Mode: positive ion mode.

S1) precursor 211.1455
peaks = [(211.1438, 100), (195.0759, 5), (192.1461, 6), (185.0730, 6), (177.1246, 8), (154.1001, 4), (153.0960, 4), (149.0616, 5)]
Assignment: Tentative composition C11H19N2O2+. A better scan would help confirm this. RT 3.9 min.

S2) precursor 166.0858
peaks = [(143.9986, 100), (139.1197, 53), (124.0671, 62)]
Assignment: Tentative composition C9H12NO2+. Much of the strong signal is not assigned to this ion. RT 4.3 min.

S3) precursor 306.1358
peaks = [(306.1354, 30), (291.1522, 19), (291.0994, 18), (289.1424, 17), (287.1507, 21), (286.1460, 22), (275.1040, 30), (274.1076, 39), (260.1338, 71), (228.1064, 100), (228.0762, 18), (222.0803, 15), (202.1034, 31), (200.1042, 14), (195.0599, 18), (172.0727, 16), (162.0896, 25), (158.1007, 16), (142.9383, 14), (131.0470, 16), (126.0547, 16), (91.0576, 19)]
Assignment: Tentative composition C16H20NO5+. A better scan would help confirm this. Much of the strong signal is not assigned to this ion. RT 4.4 min.

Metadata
Species: Staphylococcus warneri
Instrument: maXis
Preparation in this study: Cultures in Tryptic Soy Broth, freeze-thawed to lyse cells, supernatant cleaned with Phree phospholipid removal plate using methanol, dried, resuspended in methanol with internal standard; LC-MS/MS on maXis qTOF.
This injection: extract: methanol; medium: Tryptic Soy Broth; setting: healthy human skin isolate; material: bacterial culture supernatant extract
Project: Staphylococcus healthy skin isolates
MassIVE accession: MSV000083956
